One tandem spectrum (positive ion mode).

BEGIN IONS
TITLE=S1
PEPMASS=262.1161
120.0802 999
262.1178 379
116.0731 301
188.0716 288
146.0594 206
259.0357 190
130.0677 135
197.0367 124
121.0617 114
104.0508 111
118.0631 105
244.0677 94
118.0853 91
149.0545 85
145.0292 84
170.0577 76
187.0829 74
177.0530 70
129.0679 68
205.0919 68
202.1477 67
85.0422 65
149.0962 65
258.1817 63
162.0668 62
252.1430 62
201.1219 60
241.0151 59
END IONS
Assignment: Tentatively Glycyl-tryptophan, NCC(=O)NC(Cc1c[nH]c2ccccc12)C(=O)O or a related isomer (C13H15N3O3, [M+H]+). A better scan would help confirm this. (p = 0.57). Retention time: 2.0 min.
Peak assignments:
- 104.0508: C7H6N+ (C6H10N2O3 lost)
- 118.0631: C8H8N+ (C5H8N2O3 lost)
- 118.0853: C5H12NO2+ (C8H4N2O lost)
- 120.0802: C8H10N+ (C5H6N2O3 lost)
- 121.0617: C3H9N2O3+ (C10H7N lost)
- 129.0679: C10H9+ (C3H7N3O3 lost)
- 145.0292: C9H5O2+ (C4H11N3O lost)
- 146.0594: C9H8NO+ (C4H8N2O2 lost)
- 149.0962: C10H13O+ (C3H3N3O2 lost)
- 162.0668: C8H8N3O+ (C5H8O2 lost)
- 188.0716: C11H10NO2+ (C2H6N2O lost)
- 262.1178: C13H16N3O3+ (precursor)
Possible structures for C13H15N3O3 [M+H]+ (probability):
- 0.57 Glycyl-tryptophan, NCC(=O)NC(Cc1c[nH]c2ccccc12)C(=O)O
- 0.43 none of these

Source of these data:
Organism or sample type: Mus musculus
Instrument: maXis
Preparation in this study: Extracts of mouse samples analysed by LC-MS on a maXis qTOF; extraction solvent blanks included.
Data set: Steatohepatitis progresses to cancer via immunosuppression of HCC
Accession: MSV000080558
